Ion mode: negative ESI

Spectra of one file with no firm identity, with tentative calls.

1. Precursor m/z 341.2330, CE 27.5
59.0137 2 C2H3O2-
69.0345 3 C4H5O-
83.0504 3 C5H7O-
95.0502 2 C6H7O-
97.0658 14 C6H9O-
125.0972 3 C8H13O-
171.1027 9 C9H15O3-
193.1232 21 C12H17O2-
211.1337 4 C12H19O3-
225.1495 26 C13H21O3-
226.1533 2
243.1599 11 C13H23O4- loss of C6H10O
253.1445 3 C14H21O4- loss of C5H12O
341.2330 100 precursor
-> A weak lead: FA 18:2;O3 methyl ester, C19H34O5, [M-H]-.

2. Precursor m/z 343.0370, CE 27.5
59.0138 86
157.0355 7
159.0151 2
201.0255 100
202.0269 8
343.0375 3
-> Small ions: 59.0138 C2H3O2-. Formula candidates: C14H10F3N2O3S- 0.39. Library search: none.

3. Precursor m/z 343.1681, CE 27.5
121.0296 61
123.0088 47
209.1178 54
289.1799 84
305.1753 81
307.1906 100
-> Tentative composition C18H28ClO4-.

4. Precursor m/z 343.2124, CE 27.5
80.0267 2
81.0346 3
83.0502 11 C5H7O-
84.0217 4
95.0504 3
97.0658 2
135.0821 2
163.1126 9 C11H15O-
165.1279 5 C11H17O-
171.1028 4 C9H15O3-
197.1181 2
209.1182 100 C12H17O3-
210.1218 7
343.2122 9 precursor
-> Tentatively delta14-10-PhytoF, CCC(O)C=CC1OC(C(O)CCCCCCCC(=O)O)CC1O or a related isomer (C18H32O6, [M-H]-).
Possible structures for C18H32O6 [M-H]- (probability): delta14-10-PhytoF, CCC(O)C=CC1OC(C(O)CCCCCCCC(=O)O)CC1O, p=0.36 | FA 18:2+4O, CCC(O)C1CC(O)C(C=CC(O)CCCCCCCC(=O)O)O1, p=0.06 | delta10-13-PhytoF, CCC1OC(C(O)C=CC(O)CCCCCCCC(=O)O)CC1O, p=0.05 | delta14-9-PhytoF, CCC(O)C=CC(O)C1CC(O)C(CCCCCCCC(=O)O)O1, p=0.04 | none of these, p=0.49

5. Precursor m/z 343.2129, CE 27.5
59.0137 65 C2H3O2-
61.9883 16
71.0138 100 C3H3O2-
103.0151 15
109.0658 35 C7H9O-
121.0296 35 C7H5O2-
121.0663 13 C8H9O-
163.1131 17 C11H15O-
171.1031 14 C9H15O3-
207.1024 48
-> Tentative composition C18H31O6-.

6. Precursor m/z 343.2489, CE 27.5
59.0136 1 C2H3O2-
83.0503 2 C5H7O-
99.0816 9 C6H11O-
121.1025 2 C9H13-
171.1028 14 C9H15O3-
193.1235 14
211.1338 3 C12H19O3-
225.1496 20 C13H21O3-
243.1600 6 C13H23O4-
289.1810 20
290.1839 3
293.2123 2 C18H29O3- loss of CH6O2
307.1907 2
343.2489 100 precursor
-> Ion formula C19H35O5-; adduct and structure open. Class: Fatty Acyls.

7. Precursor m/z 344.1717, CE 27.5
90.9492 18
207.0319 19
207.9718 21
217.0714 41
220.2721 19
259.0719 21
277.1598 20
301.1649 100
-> Ion formula C16H26NO7-; adduct and structure open.

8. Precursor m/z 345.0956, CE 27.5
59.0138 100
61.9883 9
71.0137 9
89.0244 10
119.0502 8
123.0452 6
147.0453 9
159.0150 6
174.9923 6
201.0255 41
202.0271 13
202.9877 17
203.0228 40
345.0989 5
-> Small ions: 123.0452 C7H7O2-, 89.0244 C3H5O3-, 71.0137 C3H3O2-, 59.0138 C2H3O2-. Formula: undetermined. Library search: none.
